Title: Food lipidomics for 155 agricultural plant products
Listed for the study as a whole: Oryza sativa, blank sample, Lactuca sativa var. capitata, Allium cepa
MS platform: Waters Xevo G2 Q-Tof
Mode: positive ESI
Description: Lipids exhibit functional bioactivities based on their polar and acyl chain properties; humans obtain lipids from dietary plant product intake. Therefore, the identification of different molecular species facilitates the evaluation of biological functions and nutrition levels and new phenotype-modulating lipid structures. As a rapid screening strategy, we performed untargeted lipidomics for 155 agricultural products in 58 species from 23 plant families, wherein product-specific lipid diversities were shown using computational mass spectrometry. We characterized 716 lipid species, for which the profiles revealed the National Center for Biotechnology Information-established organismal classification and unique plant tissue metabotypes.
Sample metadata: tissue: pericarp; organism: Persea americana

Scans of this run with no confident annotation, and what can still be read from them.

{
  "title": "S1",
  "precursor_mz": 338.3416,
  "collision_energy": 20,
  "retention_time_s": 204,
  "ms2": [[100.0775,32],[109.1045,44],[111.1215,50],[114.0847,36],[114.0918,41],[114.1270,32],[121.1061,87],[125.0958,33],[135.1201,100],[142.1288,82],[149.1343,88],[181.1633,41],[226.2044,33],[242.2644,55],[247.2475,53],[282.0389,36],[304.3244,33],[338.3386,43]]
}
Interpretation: Composition C22H44NO+; not identified further. A better scan would help confirm this. Much of the strong signal is not assigned to this ion.

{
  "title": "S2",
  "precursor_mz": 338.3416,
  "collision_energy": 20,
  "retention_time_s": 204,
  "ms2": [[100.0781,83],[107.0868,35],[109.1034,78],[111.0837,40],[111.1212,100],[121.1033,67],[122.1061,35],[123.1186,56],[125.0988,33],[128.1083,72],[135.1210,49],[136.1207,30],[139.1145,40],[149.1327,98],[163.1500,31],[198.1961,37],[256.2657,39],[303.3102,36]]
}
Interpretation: Ion formula probably C22H44NO+. Much of the strong signal is not assigned to this ion.

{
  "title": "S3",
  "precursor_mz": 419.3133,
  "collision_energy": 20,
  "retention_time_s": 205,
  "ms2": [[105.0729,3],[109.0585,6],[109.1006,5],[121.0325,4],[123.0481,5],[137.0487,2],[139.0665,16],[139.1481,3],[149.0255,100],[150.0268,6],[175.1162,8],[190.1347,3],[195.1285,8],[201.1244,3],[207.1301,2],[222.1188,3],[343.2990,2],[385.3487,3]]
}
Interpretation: Composition C26H43O4+; not identified further. A better scan would help confirm this. Much of the strong signal is not assigned to this ion.

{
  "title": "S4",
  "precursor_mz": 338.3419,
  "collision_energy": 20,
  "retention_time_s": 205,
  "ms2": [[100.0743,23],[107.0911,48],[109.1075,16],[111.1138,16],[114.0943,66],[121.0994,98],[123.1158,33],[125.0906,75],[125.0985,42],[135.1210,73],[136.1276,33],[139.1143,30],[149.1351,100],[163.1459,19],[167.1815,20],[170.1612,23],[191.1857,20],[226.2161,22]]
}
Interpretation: Ion formula probably C22H44NO+. Much of the strong signal is not assigned to this ion.

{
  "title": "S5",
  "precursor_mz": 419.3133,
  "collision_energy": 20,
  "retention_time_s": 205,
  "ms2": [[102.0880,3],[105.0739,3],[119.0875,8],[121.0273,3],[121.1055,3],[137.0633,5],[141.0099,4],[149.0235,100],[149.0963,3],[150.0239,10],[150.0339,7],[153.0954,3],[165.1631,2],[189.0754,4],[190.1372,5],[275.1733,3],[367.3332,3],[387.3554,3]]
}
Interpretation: Ion C26H43O4+, likely [M+H]+ of C26H42O4; structure open. A better scan would help confirm this.
Peaks:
- 149.0235 C8H5O3+
Possible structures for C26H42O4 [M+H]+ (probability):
- Diisononyl phthalate, CC(C)CCCCCCOC(=O)c1ccccc1C(=O)OCCCCCCC(C)C 30%
- Octyl decyl phthalate, CCCCCCCCCCOC(=O)c1ccccc1C(=O)OCCCCCCCC 3%
- Dinonyl phthalate, CCCCCCCCCOC(=O)c1ccccc1C(=O)OCCCCCCCCC 3%
- other 64%

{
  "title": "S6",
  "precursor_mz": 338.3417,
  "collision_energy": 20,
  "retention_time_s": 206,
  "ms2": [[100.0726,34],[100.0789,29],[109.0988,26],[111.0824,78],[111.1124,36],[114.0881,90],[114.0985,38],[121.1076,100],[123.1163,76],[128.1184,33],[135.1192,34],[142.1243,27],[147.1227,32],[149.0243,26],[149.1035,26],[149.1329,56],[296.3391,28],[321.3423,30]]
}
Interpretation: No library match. No formula scored well. By mass alone: 123.1163 C9H15+.

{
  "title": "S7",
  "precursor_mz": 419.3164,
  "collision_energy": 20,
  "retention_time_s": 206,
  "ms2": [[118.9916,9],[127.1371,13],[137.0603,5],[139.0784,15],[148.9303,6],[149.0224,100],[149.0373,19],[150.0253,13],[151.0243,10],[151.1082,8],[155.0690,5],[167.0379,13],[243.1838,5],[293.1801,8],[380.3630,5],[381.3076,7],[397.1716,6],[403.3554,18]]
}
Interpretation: Ion C26H43O4+, likely [M+H]+ of C26H42O4; structure open. Likely class: Benzene and substituted derivatives. A better scan would help confirm this.
Peaks:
- 137.0603 C8H9O2+
- 149.0224 C8H5O3+
Possible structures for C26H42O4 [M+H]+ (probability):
- Diisononyl phthalate, CC(C)CCCCCCOC(=O)c1ccccc1C(=O)OCCCCCCC(C)C 30%
- Octyl decyl phthalate, CCCCCCCCCCOC(=O)c1ccccc1C(=O)OCCCCCCCC 3%
- Dinonyl phthalate, CCCCCCCCCOC(=O)c1ccccc1C(=O)OCCCCCCCCC 3%
- other 64%

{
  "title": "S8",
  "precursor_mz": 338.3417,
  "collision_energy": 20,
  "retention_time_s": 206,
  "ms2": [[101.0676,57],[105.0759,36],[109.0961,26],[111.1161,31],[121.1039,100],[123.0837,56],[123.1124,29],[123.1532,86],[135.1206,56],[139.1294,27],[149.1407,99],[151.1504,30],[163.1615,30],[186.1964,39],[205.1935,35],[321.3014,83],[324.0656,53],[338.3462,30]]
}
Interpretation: Ion formula probably C22H44NO+. A better scan would help confirm this. Much of the strong signal is not assigned to this ion.

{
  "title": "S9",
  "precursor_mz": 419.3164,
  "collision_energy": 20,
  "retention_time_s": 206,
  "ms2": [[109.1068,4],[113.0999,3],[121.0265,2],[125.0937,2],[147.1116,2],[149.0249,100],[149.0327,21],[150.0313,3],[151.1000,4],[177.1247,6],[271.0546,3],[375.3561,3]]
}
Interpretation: Composition C26H43O4+; not identified further. Much of the strong signal is not assigned to this ion.

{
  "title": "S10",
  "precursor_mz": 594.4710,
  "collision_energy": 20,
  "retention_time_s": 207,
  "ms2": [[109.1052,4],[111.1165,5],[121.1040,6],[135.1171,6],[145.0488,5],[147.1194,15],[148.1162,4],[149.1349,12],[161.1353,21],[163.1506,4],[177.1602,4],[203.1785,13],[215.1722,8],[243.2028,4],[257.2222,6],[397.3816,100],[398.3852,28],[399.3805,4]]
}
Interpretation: [M+NH4]+ of C35H60O6; a weak lead is Daucosterol, CCC(CCC(C)C1CCC2C3CC=C4CC(OC5OC(CO)C(O)C(O)C5O)CCC4(C)C3CCC12C)C(C)C or something close to it. Likely class: Steroids and steroid derivatives.
Peaks:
- 111.1165 C8H15+
- 135.1171 C10H15+
- 145.0488 C6H9O4+
- 203.1785 C15H23+
- 397.3816 C29H49+ (C6H15NO6 lost)

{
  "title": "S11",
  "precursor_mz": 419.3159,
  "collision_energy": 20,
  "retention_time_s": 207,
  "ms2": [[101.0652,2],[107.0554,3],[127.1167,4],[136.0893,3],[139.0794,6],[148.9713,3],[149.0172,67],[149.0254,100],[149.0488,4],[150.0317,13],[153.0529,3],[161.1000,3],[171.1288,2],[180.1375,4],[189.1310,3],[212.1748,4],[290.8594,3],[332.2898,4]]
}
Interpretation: Composition C26H43O4+; not identified further. Much of the strong signal is not assigned to this ion.

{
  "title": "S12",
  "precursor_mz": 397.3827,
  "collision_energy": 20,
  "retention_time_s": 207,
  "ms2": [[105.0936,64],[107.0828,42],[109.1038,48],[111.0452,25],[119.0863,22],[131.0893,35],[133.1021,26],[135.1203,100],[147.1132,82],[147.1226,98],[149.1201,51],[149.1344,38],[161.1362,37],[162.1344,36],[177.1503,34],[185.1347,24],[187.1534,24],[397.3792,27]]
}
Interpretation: Ion formula probably C29H49+. Possibly formed in the source. Much of the strong signal is not assigned to this ion.

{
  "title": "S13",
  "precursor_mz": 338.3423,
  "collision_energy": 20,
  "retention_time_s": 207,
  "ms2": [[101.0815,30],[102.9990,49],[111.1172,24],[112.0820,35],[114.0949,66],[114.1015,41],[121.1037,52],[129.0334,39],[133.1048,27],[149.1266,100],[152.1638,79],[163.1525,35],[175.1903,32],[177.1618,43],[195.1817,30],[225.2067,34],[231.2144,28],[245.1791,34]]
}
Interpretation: Ion formula probably C22H44NO+. A better scan would help confirm this. Much of the strong signal is not assigned to this ion.

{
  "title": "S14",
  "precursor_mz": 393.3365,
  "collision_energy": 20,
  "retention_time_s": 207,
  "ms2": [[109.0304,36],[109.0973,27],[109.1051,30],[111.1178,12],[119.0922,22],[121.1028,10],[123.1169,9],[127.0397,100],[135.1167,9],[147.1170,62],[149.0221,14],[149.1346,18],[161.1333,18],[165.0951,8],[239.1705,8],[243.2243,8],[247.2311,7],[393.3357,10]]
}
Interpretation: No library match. No formula scored well. By mass alone: 161.1333 C12H17+, 147.1170 C11H15+, 135.1167 C10H15+, 127.0397 C6H7O3+, 123.1169 C9H15+, 111.1178 C8H15+.

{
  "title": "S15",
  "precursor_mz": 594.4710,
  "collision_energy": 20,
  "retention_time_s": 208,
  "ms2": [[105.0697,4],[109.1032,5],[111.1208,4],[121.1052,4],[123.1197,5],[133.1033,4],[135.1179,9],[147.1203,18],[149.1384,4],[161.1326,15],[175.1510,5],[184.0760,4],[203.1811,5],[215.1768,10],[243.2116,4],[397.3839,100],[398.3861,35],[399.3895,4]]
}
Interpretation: [M+NH4]+ of C35H60O6; a weak lead is Daucosterol, CCC(CCC(C)C1CCC2C3CC=C4CC(OC5OC(CO)C(O)C(O)C5O)CCC4(C)C3CCC12C)C(C)C or something close to it. Likely class: Steroids and steroid derivatives. A better scan would help confirm this.
Peaks:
- 161.1326 C12H17+
- 243.2116 C18H27+
- 397.3839 C29H49+ (C6H15NO6 lost)
Possible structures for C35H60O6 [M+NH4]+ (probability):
- Daucosterol, CCC(CCC(C)C1CCC2C3CC=C4CC(OC5OC(CO)C(O)C(O)C5O)CCC4(C)C3CCC12C)C(C)C 6%
- CCC(CCC(C)C1CCC2C3CC=C4CC(OC5C(O)C(O)OC(CO)C5O)CCC4(C)C3CCC12C)C(C)C 3%
- CCC(CCC(C)C1CCC2C3CC=C4CC(OC5OC(O)C(O)C(O)C5CO)CCC4(C)C3CCC12C)C(C)C 3%
- other 88%

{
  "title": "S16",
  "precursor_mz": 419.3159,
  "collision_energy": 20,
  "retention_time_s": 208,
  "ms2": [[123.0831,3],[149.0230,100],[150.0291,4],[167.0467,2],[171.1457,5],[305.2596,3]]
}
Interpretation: Ion C26H43O4+, likely [M+H]+ of C26H42O4; structure open. A better scan would help confirm this.
Peaks:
- 149.0230 C8H5O3+
Possible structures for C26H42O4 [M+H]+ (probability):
- Diisononyl phthalate, CC(C)CCCCCCOC(=O)c1ccccc1C(=O)OCCCCCCC(C)C 30%
- Octyl decyl phthalate, CCCCCCCCCCOC(=O)c1ccccc1C(=O)OCCCCCCCC 3%
- Dinonyl phthalate, CCCCCCCCCOC(=O)c1ccccc1C(=O)OCCCCCCCCC 3%
- other 64%

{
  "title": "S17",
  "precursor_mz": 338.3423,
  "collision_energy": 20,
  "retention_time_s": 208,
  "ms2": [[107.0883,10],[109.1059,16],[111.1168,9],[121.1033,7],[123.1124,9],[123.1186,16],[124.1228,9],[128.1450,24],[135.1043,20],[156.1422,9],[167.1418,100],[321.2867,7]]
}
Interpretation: Ion formula probably C22H44NO+. A better scan would help confirm this.

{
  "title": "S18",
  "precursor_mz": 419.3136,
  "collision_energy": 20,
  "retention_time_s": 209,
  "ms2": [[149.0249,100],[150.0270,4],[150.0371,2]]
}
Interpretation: Composition C26H43O4+; not identified further. A better scan would help confirm this. Much of the strong signal is not assigned to this ion.

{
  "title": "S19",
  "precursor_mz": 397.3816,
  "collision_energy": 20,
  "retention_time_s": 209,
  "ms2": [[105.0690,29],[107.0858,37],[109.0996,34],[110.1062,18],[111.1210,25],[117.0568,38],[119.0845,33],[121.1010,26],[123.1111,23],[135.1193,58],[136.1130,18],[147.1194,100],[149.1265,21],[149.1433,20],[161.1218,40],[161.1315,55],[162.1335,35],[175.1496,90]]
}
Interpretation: Composition C29H49+; not identified further. Possibly formed in the source. Much of the strong signal is not assigned to this ion.

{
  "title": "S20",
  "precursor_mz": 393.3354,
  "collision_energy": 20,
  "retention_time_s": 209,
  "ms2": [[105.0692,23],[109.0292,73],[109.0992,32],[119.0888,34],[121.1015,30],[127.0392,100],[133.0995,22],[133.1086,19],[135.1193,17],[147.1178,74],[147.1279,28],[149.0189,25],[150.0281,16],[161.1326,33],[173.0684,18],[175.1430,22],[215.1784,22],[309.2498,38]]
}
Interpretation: Ion formula probably C25H45O3+.
Peaks:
- 105.0692 C8H9+
- 109.0292 C6H5O2+
- 121.1015 C9H13+
- 127.0392 C6H7O3+
- 147.1178 C11H15+
- 161.1326 C12H17+
- 215.1784 C16H23+ (C9H22O3 lost)
Possible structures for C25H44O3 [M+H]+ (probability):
- CCC1C(O)C2C3CCC(C(C)CCO)C3(C)CCC2C2(C)CCC(O)CC12 15%
- CC(C)OCC12CCC(C)(O)CC1CCC1C3CCC(C(C)O)C3(C)CCC12 7%
- CC(O)CCC(C)C1CCC2C3CC(O)C4CC(O)CCC4(C)C3CCC12C 6%
- CCOCC1(O)CCC2(CC)C(CCC3C4CCC(C(C)O)C4(C)CCC32)C1 4%
- other 68%

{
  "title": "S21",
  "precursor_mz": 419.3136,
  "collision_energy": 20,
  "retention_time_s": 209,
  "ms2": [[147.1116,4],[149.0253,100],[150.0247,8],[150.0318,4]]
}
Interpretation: Composition C26H43O4+; not identified further. A better scan would help confirm this. Much of the strong signal is not assigned to this ion.

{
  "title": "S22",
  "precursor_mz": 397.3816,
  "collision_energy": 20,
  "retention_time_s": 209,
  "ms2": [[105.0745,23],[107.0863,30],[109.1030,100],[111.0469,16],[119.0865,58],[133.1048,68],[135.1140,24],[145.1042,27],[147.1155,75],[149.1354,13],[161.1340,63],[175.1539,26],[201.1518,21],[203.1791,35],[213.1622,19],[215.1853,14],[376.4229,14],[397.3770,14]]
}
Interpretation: Composition C29H49+; not identified further. Possibly formed in the source. Much of the strong signal is not assigned to this ion.

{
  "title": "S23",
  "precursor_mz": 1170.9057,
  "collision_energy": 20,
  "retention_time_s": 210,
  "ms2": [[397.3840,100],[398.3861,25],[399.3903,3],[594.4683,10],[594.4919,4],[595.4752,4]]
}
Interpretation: [2M+NH4]+ of C35H60O6; a weak lead is Daucosterol, CCC(CCC(C)C1CCC2C3CC=C4CC(OC5OC(CO)C(O)C(O)C5O)CCC4(C)C3CCC12C)C(C)C or something close to it. Likely class: Steroids and steroid derivatives. Another ion of the same compound would help confirm this.
Peaks:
- 397.3840 C29H49+

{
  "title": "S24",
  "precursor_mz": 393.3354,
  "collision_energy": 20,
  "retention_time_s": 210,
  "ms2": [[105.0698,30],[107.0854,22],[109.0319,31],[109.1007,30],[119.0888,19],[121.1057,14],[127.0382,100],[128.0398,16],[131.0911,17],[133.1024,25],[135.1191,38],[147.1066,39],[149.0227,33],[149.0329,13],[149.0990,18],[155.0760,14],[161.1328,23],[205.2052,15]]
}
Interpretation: Ion formula probably C25H45O3+.

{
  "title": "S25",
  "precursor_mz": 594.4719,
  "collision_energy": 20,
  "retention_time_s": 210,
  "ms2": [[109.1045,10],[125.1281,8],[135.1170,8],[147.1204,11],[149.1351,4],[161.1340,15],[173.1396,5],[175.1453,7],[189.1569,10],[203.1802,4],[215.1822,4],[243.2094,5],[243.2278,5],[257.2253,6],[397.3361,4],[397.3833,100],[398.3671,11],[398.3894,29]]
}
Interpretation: [M+NH4]+ of C35H60O6; a weak lead is Daucosterol, CCC(CCC(C)C1CCC2C3CC=C4CC(OC5OC(CO)C(O)C(O)C5O)CCC4(C)C3CCC12C)C(C)C or something close to it. Likely class: Steroids and steroid derivatives.
Peaks:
- 135.1170 C10H15+
- 243.2094 C18H27+
- 257.2253 C19H29+
- 397.3833 C29H49+ (C6H15NO6 lost)
Possible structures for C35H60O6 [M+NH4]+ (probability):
- Daucosterol, CCC(CCC(C)C1CCC2C3CC=C4CC(OC5OC(CO)C(O)C(O)C5O)CCC4(C)C3CCC12C)C(C)C 7%
- CCC(CCC(C)C1CCC2C3CC=C4CC(OC5C(O)C(O)OC(CO)C5O)CCC4(C)C3CCC12C)C(C)C 3%
- CCC(CCC(C)C1CCC2C3CC=C4CC(OC5OC(O)C(O)C(O)C5CO)CCC4(C)C3CCC12C)C(C)C 3%
- other 87%
